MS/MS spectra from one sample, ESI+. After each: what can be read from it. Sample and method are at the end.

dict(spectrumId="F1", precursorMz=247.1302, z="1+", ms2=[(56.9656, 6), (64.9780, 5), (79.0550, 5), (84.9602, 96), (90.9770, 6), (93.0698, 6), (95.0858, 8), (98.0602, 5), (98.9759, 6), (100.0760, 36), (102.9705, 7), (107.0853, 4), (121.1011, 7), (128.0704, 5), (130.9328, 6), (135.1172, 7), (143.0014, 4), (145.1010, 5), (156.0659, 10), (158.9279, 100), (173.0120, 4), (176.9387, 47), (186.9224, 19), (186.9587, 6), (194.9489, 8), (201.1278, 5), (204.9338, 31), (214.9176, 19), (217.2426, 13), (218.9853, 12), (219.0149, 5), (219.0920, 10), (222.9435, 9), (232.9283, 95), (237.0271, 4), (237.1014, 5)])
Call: By mass alone: 135.1172 C10H15+, 121.1011 C9H13+, 100.0760 C5H10NO+, 95.0858 C7H11+, 93.0698 C7H9+, 79.0550 C6H7+. The spectrum may be mixed. tR 6.9 min. Energy setting: 40.

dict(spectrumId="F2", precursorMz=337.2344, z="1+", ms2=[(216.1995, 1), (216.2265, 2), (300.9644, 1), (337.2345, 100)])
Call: Composition C18H34NaO4+; not identified further. This ion alone may not settle the call. tR 6.9 min. Energy setting: 40.

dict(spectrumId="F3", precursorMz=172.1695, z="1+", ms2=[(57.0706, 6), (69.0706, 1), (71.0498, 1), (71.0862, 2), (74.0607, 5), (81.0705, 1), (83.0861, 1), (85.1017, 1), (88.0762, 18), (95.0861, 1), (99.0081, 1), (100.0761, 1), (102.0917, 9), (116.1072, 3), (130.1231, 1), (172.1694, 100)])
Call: [M+H]+ of C10H21NO, probably Decanamide, CCCCCCCCCC(N)=O. Likely class: Fatty Acyls. (p = 0.74). tR 6.9 min. Energy setting: 40.
Fragment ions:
57.0706 C4H9+ (piece *CCCC)
69.0706 C5H9+
71.0498 C4H7O+
71.0862 C5H11+ (piece *CCCCC)
74.0607 C3H8NO+ (C7H14 lost)
85.1017 C6H13+ (piece *CCCCCC)
88.0762 C4H10NO+ (piece *CCCC(N)=O)
95.0861 C7H11+ (C3H11NO lost)
102.0917 C5H12NO+ (piece *CCCCC(N)=O)
116.1072 C6H14NO+ (piece *CCCCCC(N)=O)
172.1694 C10H22NO+ precursor
Candidates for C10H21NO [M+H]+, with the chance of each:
Decanamide, CCCCCCCCCC(N)=O (0.74)
other (0.26)

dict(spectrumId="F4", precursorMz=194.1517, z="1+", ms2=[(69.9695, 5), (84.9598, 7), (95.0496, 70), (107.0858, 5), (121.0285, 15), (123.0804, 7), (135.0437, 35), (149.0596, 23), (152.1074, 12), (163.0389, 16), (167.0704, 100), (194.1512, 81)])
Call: Composition C10H21NNaO+; not identified further. This ion alone may not settle the call. tR 6.9 min. Energy setting: 40.

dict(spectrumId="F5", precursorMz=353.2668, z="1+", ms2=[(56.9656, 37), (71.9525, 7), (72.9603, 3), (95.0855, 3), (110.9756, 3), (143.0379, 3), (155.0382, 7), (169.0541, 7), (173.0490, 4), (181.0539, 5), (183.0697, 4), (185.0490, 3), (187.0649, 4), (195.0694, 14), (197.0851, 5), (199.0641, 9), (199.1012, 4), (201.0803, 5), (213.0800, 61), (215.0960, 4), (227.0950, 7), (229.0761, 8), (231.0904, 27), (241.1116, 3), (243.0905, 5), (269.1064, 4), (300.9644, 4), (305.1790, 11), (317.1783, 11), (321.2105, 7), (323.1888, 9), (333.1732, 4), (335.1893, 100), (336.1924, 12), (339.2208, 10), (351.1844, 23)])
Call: Composition C19H38NaO4+; not identified further. This ion alone may not settle the call. The spectrum may be mixed. tR 6.9 min. Energy setting: 40.

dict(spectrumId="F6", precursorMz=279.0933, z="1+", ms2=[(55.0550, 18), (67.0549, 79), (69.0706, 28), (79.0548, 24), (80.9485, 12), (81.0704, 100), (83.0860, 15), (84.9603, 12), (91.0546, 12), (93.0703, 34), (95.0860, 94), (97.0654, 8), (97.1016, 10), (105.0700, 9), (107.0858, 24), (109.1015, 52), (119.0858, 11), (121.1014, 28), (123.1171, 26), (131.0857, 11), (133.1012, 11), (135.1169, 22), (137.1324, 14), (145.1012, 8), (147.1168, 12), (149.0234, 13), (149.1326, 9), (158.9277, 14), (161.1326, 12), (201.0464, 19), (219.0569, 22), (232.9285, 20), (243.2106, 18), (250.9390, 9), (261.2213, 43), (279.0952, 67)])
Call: Composition C18H16OP+; not identified further. The spectrum may be mixed. tR 6.9 min. Energy setting: 40.

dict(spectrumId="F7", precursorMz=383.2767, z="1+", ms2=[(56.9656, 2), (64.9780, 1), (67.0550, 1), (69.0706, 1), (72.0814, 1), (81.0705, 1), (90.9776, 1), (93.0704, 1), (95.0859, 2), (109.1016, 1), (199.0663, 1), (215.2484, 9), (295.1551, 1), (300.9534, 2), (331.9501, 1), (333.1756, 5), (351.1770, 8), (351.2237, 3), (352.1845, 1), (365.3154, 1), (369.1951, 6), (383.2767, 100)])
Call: By mass alone: 109.1016 C8H13+, 95.0859 C7H11+, 93.0704 C7H9+, 81.0705 C6H9+, 72.0814 C4H10N+, 69.0706 C5H9+, 67.0550 C5H7+. tR 6.9 min. Energy setting: 40.

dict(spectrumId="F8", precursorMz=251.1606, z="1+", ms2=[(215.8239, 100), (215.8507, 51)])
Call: Tentative composition C13H24NaO3+. Possibly formed in the source. The spectrum may be mixed. tR 6.9 min. Energy setting: 40.

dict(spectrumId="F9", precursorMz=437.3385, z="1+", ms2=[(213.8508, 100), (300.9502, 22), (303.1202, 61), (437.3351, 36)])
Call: Composition C28H46NaO2+; not identified further. This ion alone may not settle the call. The spectrum may be mixed. tR 6.9 min. Energy setting: 40.

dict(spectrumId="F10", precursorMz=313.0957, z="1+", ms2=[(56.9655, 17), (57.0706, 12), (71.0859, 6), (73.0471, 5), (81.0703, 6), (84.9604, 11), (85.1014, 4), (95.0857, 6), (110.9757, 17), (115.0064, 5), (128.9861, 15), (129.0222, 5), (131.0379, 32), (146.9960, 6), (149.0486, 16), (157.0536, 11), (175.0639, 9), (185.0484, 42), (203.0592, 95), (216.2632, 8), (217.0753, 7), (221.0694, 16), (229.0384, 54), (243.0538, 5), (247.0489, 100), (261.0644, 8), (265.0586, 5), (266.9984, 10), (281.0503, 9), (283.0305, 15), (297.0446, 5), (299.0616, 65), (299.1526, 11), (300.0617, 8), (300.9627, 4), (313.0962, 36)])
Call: By mass alone: 95.0857 C7H11+, 81.0703 C6H9+, 71.0859 C5H11+, 57.0706 C4H9+. tR 6.9 min. Energy setting: 40.

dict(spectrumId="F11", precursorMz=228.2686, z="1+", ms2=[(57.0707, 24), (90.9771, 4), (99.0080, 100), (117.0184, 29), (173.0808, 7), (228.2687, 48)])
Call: Tentative composition C15H34N+. Much of the strong signal is not assigned to this ion. tR 7.0 min. Energy setting: 40.

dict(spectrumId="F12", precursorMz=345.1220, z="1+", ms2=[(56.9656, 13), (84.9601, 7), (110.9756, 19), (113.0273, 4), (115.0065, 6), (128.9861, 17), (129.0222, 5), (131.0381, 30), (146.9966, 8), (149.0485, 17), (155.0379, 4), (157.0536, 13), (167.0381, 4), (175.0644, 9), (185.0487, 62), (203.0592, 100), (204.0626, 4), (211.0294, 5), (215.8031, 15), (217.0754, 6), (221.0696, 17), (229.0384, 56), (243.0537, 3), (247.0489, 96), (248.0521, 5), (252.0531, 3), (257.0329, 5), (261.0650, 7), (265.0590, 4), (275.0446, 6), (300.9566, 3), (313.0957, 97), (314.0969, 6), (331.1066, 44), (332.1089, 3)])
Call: Reads as calcium adduct ion (CaC14H25O7+). (p = 0.59). tR 6.9 min. Energy setting: 40.

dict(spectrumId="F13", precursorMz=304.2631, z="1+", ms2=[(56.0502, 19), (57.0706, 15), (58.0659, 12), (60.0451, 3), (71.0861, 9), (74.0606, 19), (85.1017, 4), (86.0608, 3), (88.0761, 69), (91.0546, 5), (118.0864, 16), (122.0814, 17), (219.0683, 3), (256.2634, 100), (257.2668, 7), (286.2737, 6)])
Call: Tentative composition C20H34NO+. This spectrum alone may not be enough to confirm it. (p = 0.84) The spectrum may be mixed. tR 6.9 min. Energy setting: 40.
Fragment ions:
56.0502 C3H6N+
57.0706 C4H9+
58.0659 C3H8N+
71.0861 C5H11+
74.0606 C3H8NO+
88.0761 C4H10NO+
91.0546 C7H7+
Candidates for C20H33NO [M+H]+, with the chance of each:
CCCCCCCC(=O)Nc1c(C(C)C)cccc1C(C)C (in silico) (0.12)
other (0.88)

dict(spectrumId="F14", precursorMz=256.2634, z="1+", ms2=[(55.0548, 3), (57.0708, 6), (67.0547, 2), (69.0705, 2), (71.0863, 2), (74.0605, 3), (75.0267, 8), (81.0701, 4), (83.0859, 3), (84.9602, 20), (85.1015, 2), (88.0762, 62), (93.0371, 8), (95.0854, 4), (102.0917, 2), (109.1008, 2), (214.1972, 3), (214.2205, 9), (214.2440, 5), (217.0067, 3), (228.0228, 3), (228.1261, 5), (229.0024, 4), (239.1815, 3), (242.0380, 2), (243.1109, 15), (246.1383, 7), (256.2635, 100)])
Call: [M+H]+ of C16H33NO; a weak lead is Palmitamide, CCCCCCCCCCCCCCCC(N)=O or something close to it. The spectrum may be mixed. tR 6.9 min. Energy setting: 40.

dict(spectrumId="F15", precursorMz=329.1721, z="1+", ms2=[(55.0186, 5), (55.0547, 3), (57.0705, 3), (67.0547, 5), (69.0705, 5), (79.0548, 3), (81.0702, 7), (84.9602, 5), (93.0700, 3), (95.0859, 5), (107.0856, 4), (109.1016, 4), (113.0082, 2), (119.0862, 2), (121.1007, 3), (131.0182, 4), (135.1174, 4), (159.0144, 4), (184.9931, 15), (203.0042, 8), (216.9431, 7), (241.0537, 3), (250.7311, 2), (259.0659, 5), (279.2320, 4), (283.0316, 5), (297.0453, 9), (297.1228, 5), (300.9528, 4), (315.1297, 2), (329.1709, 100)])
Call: By mass alone: 135.1174 C10H15+, 121.1007 C9H13+, 119.0862 C9H11+, 109.1016 C8H13+, 107.0856 C8H11+, 95.0859 C7H11+, 93.0700 C7H9+, 81.0702 C6H9+, 79.0548 C6H7+, 69.0705 C5H9+, 67.0547 C5H7+, 57.0705 C4H9+, 55.0547 C4H7+, 55.0186 C3H3O+. tR 6.9 min. Energy setting: 40.

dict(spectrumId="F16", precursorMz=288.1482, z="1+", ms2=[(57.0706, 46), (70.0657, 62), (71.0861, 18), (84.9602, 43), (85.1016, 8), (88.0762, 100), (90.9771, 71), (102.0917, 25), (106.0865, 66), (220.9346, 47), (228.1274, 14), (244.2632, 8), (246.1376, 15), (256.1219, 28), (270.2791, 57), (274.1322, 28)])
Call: By mass alone: 106.0865 C4H12NO2+, 102.0917 C5H12NO+, 88.0762 C4H10NO+, 85.1016 C6H13+, 71.0861 C5H11+, 70.0657 C4H8N+, 57.0706 C4H9+. The spectrum may be mixed. tR 7.0 min. Energy setting: 40.

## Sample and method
Source: Triticum aestivum
Acquired on: Thermo Q Exactive HF-X Orbitrap
Material: grain
Method: positive polarity, C18
Extract: 80% methanol
Strain: Zhengmai 7698
Sample metadata: chromatography: Reversed phase; Thermo Hypersil GOLD C18 (100 x 2.1mm, 1.9um); cultivar: ZM7698
Study: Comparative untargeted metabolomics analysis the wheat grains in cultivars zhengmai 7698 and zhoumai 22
